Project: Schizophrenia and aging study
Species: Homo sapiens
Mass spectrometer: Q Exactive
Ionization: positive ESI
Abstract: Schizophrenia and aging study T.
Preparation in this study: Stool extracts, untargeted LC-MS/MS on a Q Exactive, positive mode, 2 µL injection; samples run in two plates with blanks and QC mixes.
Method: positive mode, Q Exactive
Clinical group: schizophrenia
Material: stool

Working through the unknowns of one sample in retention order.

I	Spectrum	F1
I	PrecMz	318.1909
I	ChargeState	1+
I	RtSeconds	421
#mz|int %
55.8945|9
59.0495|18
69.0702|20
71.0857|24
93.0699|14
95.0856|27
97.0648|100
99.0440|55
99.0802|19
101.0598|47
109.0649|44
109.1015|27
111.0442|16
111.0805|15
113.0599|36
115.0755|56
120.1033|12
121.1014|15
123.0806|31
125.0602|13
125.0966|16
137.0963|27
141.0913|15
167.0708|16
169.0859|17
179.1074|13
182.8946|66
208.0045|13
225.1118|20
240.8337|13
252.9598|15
C15H28NO6+; most likely C15H24O6 as [M+NH4]+. No structure assigned. Estimated probability 0.85.
Peak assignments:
  225.1118 C12H17O4+ (C3H11NO2 lost)
  169.0859 C9H13O3+ (C6H15NO3 lost)
  167.0708 C9H11O3+ (C6H17NO3 lost)
  141.0913 C8H13O2+ (C7H15NO4 lost)
  137.0963 C9H13O+ (C6H15NO5 lost)
  125.0966 C8H13O+ (C7H15NO5 lost)
  125.0602 C7H9O2+ (C8H19NO4 lost)
  123.0806 C8H11O+ (C7H17NO5 lost)
  121.1014 C9H13+ (C6H15NO6 lost)
  115.0755 C6H11O2+
  113.0599 C6H9O2+
  111.0805 C7H11O+
  111.0442 C6H7O2+
  109.1015 C8H13+
  109.0649 C7H9O+
  101.0598 C5H9O2+
  99.0802 C6H11O+
  99.0440 C5H7O2+
  97.0648 C6H9O+
  95.0856 C7H11+
  93.0699 C7H9+
  71.0857 C5H11+
  69.0702 C5H9+
  59.0495 C3H7O+

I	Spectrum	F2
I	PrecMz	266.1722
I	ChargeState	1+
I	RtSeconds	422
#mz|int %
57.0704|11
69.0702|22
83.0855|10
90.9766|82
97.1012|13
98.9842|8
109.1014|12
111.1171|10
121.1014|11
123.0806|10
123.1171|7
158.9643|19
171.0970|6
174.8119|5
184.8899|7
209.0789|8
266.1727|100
Ion formula probably C13H25NNaO3+. Another ion of the same compound would help confirm this. Estimated probability 0.61.
Peak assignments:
  266.1727 C13H25NNaO3+ (precursor)
  123.1171 C9H15+ (C4H10NNaO3 lost)
  123.0806 C8H11O+ (C5H14NNaO2 lost)
  121.1014 C9H13+ (C4H12NNaO3 lost)
  111.1171 C8H15+ (C5H10NNaO3 lost)
  109.1014 C8H13+ (C5H12NNaO3 lost)
  97.1012 C7H13+ (C6H12NNaO3 lost)
  83.0855 C6H11+ (C7H14NNaO3 lost)
  69.0702 C5H9+ (C8H16NNaO3 lost)
  57.0704 C4H9+

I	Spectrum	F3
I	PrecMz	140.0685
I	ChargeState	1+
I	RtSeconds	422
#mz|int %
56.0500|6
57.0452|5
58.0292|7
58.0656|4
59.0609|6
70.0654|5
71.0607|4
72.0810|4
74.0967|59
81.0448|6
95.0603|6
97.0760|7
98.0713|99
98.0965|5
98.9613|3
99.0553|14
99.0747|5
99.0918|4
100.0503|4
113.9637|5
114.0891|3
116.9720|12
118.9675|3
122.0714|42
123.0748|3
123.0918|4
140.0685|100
Low-mass fragments fit 99.0553 C4H7N2O+, 98.0713 C4H8N3+, 95.0603 C5H7N2+, 81.0448 C4H5N2+, 70.0654 C4H8N+, 59.0609 C2H7N2+, 58.0292 C2H4NO+, 56.0500 C3H6N+.

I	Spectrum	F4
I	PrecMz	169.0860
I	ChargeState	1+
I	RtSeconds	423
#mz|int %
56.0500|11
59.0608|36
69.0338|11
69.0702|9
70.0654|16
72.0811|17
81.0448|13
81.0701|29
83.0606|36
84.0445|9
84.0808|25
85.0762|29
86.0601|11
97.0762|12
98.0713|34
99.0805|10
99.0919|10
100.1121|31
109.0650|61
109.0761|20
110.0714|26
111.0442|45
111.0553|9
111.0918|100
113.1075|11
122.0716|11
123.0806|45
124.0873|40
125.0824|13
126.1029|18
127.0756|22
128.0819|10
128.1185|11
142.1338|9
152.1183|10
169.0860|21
Losses from the precursor: C2H2O to 127.0756, CH2O2 to 123.0806, C2H4O2 to 109.0650. Low-mass fragments fit 127.0756 C7H11O2+, 124.0873 C6H10N3+, 123.0806 C8H11O+, 122.0716 C6H8N3+, 111.0918 C6H11N2+, 111.0553 C5H7N2O+, 111.0442 C6H7O2+, 110.0714 C5H8N3+, 109.0761 C6H9N2+, 109.0650 C7H9O+, 99.0919 C5H11N2+, 99.0805 C6H11O+, 98.0713 C4H8N3+, 97.0762 C5H9N2+, 81.0701 C6H9+, 69.0702 C5H9+, 69.0338 C4H5O+, 59.0608 C2H7N2+.

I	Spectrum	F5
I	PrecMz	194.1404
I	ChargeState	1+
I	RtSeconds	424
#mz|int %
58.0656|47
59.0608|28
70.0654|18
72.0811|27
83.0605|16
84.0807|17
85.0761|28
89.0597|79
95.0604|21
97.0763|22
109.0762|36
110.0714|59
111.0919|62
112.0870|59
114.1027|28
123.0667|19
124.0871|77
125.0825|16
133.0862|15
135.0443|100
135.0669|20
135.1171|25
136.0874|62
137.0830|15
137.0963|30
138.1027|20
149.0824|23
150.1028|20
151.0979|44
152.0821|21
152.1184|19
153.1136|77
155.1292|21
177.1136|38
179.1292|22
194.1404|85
Ion formula probably C9H16N5+. Estimated probability 0.56.
Peak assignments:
  194.1404 C9H16N5+ (precursor)
  155.1292 C7H15N4+ (C2HN lost)
  153.1136 C7H13N4+ (C2H3N lost)
  152.1184 C8H14N3+ (CH2N2 lost)
  151.0979 C7H11N4+ (C2H5N lost)
  150.1028 C8H12N3+ (CH4N2 lost)
  149.0824 C7H9N4+ (C2H7N lost)
  138.1027 C7H12N3+ (C2H4N2 lost)
  137.0830 C6H9N4+ (C3H7N lost)
  136.0874 C7H10N3+ (C2H6N2 lost)
  135.0669 C6H7N4+ (C3H9N lost)
  125.0825 C5H9N4+ (C4H7N lost)
  124.0871 C6H10N3+ (C3H6N2 lost)
  123.0667 C5H7N4+ (C4H9N lost)
  114.1027 C5H12N3+ (C4H4N2 lost)
  112.0870 C5H10N3+ (C4H6N2 lost)
  111.0919 C6H11N2+ (C3H5N3 lost)
  110.0714 C5H8N3+ (C4H8N2 lost)
  109.0762 C6H9N2+ (C3H7N3 lost)
  97.0763 C5H9N2+ (C4H7N3 lost)
  95.0604 C5H7N2+ (C4H9N3 lost)
  85.0761 C4H9N2+ (C5H7N3 lost)
  84.0807 C5H10N+ (C4H6N4 lost)
  83.0605 C4H7N2+ (C5H9N3 lost)
  72.0811 C4H10N+ (C5H6N4 lost)
  70.0654 C4H8N+ (C5H8N4 lost)
  59.0608 C2H7N2+ (C7H9N3 lost)
  58.0656 C3H8N+ (C6H8N4 lost)

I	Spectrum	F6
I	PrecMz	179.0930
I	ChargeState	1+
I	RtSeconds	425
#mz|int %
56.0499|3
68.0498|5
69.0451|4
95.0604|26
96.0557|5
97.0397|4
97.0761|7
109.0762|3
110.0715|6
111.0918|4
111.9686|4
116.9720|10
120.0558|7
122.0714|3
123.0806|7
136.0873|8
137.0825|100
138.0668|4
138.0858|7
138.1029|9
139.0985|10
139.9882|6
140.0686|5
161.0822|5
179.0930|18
C8H11N4O+; most likely C8H10N4O as [M+H]+. No structure assigned. Estimated probability 0.84.
Peak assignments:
  179.0930 C8H11N4O+ (precursor)
  161.0822 C8H9N4+ (H2O lost)
  137.0825 C6H9N4+ (C2H2O lost)
  136.0873 C7H10N3+ (HNCO lost)
  120.0558 C6H6N3+ (C2H5NO lost)
  111.0918 C6H11N2+ (C2N2O lost)
  110.0715 C5H8N3+ (C3H3NO lost)
  97.0761 C5H9N2+ (C3H2N2O lost)
  96.0557 C4H6N3+ (C4H5NO lost)
  95.0604 C5H7N2+ (C3H4N2O lost)
  68.0498 C4H6N+ (C4H5N3O lost)

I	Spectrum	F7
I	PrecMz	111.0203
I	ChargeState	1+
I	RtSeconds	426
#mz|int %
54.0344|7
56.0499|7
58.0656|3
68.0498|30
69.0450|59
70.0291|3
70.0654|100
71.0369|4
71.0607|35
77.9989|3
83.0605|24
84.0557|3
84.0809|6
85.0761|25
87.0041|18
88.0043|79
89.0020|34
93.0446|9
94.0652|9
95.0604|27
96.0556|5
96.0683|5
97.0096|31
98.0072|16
Unassigned.

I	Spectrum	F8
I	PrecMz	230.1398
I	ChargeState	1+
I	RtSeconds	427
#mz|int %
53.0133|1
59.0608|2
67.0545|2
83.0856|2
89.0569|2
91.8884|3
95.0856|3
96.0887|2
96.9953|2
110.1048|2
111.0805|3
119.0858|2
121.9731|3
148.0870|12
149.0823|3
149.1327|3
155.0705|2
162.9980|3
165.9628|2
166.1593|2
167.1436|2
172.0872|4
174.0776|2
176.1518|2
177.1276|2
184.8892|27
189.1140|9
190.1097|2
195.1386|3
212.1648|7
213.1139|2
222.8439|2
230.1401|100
Ion formula probably C12H16N5+. This spectrum alone may not be enough to confirm it.

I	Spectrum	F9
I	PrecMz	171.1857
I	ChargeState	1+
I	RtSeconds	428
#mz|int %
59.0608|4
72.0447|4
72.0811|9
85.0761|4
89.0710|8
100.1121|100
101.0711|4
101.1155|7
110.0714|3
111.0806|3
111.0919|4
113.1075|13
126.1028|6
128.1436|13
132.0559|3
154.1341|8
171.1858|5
C10H23N2+; most likely C10H22N2 as [M+H]+. No structure assigned. Estimated probability 0.88.
Peak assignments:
  171.1858 C10H23N2+ (precursor)
  128.1436 C8H18N+ (C2H5N lost)
  113.1075 C6H13N2+ (C4H10 lost)
  100.1121 C6H14N+ (C4H9N lost)
  85.0761 C4H9N2+ (C6H14 lost)
  72.0811 C4H10N+ (C6H13N lost)

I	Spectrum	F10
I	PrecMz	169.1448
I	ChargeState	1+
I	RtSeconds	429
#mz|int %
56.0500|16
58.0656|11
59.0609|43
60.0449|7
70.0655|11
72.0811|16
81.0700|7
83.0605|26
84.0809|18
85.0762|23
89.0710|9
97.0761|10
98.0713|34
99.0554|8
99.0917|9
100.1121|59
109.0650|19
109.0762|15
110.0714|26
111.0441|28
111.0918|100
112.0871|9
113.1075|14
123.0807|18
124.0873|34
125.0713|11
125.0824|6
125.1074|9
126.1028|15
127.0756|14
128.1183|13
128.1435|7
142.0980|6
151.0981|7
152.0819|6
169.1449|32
C8H17N4+; most likely C8H16N4 as [M+H]+. No structure assigned. Estimated probability 0.80.
Peak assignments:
  169.1449 C8H17N4+ (precursor)
  128.1183 C6H14N3+ (C2H3N lost)
  126.1028 C6H12N3+ (C2H5N lost)
  125.1074 C7H13N2+ (CH4N2 lost)
  125.0824 C5H9N4+ (C3H8 lost)
  124.0873 C6H10N3+ (C2H7N lost)
  113.1075 C6H13N2+ (C2H4N2 lost)
  112.0871 C5H10N3+ (C3H7N lost)
  111.0918 C6H11N2+ (C2H6N2 lost)
  110.0714 C5H8N3+ (C3H9N lost)
  109.0762 C6H9N2+ (C2H8N2 lost)
  100.1121 C6H14N+ (C2H3N3 lost)
  99.0917 C5H11N2+ (C3H6N2 lost)
  98.0713 C4H8N3+ (C4H9N lost)
  97.0761 C5H9N2+ (C3H8N2 lost)
  85.0762 C4H9N2+ (C4H8N2 lost)
  84.0809 C5H10N+ (C3H7N3 lost)
  83.0605 C4H7N2+ (C4H10N2 lost)
  81.0700 C6H9+ (C2H8N4 lost)
  72.0811 C4H10N+ (C4H7N3 lost)
  70.0655 C4H8N+ (C4H9N3 lost)
  59.0609 C2H7N2+ (C6H10N2 lost)
  58.0656 C3H8N+ (C5H9N3 lost)
  56.0500 C3H6N+ (C5H11N3 lost)

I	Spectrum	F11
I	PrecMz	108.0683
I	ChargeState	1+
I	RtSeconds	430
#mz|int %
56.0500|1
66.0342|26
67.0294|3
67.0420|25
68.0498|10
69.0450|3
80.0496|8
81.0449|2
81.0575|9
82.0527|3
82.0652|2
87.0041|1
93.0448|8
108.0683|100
Losses from the precursor: HCN to 81.0575. Low-mass fragments fit 93.0448 C5H5N2+, 81.0449 C4H5N2+, 80.0496 C5H6N+, 69.0450 C3H5N2+, 68.0498 C4H6N+, 67.0294 C3H3N2+, 66.0342 C4H4N+.

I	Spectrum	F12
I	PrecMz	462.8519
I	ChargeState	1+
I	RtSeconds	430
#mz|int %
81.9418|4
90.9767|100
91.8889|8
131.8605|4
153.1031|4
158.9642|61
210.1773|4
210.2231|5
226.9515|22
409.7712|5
Reads as salt cluster ion (C4H8O10Cl2Na6K+). Estimated probability 0.87.

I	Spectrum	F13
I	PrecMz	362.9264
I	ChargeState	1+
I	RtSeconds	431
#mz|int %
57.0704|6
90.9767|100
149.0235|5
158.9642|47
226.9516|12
Reads as salt cluster ion (C5H5O10Na6+). Estimated probability 0.94.

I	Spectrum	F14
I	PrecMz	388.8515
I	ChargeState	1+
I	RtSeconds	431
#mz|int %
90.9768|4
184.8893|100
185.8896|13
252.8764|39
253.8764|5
Likely inorganic or metal-containing ion. Estimated probability 0.80.

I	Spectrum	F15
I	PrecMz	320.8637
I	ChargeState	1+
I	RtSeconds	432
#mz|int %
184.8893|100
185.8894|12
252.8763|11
Likely inorganic or metal-containing ion. Estimated probability 0.80.

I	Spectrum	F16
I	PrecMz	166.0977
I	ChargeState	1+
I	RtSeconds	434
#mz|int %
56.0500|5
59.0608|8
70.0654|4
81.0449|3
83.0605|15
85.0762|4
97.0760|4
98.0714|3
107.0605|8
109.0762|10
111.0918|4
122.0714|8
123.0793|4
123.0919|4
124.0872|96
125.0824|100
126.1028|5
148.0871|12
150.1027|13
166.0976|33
C8H12N3O+; most likely C8H11N3O as [M+H]+. No structure assigned. A better scan would help confirm this. Estimated probability 0.83.
Peak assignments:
  166.0976 C8H12N3O+ (precursor)
  148.0871 C8H10N3+ (H2O lost)
  124.0872 C6H10N3+ (C2H2O lost)
  123.0919 C7H11N2+ (HNCO lost)
  122.0714 C6H8N3+ (C2H4O lost)
  111.0918 C6H11N2+ (C2HNO lost)
  109.0762 C6H9N2+ (C2H3NO lost)
  107.0605 C6H7N2+ (C2H5NO lost)
  85.0762 C4H9N2+ (C4H3NO lost)
  83.0605 C4H7N2+ (C4H5NO lost)
  70.0654 C4H8N+ (C4H4N2O lost)
  59.0608 C2H7N2+ (C6H5NO lost)
  56.0500 C3H6N+ (C5H6N2O lost)
Ranked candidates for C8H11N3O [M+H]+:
  N-(2,5-dimethylpyrimidin-4-yl)acetamide, CC(=O)Nc1nc(C)ncc1C (in silico) (8%)
  CC(=O)Nc1cnc(C)nc1C (in silico) (4%)
  CC(=O)Nc1nc(C)cnc1C (in silico) (3%)
  other (85%)
